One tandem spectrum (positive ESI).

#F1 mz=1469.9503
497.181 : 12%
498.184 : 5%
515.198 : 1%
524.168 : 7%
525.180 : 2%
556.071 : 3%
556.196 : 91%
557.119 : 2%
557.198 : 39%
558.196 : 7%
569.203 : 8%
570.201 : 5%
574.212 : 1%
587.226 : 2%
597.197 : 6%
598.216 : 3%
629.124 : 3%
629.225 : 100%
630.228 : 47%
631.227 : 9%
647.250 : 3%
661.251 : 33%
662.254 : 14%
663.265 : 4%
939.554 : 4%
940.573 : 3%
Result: Tentative composition C80H140N2NaO16P2+. This ion alone may not settle the call. Some main peaks are unassigned, so the spectrum may be mixed. RT = 397 s

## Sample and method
Organism or sample type: Zea mays with Bacillus subtilis
Acquired on: Q-Exactive
Preparation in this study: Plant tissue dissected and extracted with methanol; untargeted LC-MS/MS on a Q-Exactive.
Material: corn plant tissue
Extract: methanol
Treatment: Bacillus subtilis inoculation
Project: Corn-Bacillus Interaction V
Tags: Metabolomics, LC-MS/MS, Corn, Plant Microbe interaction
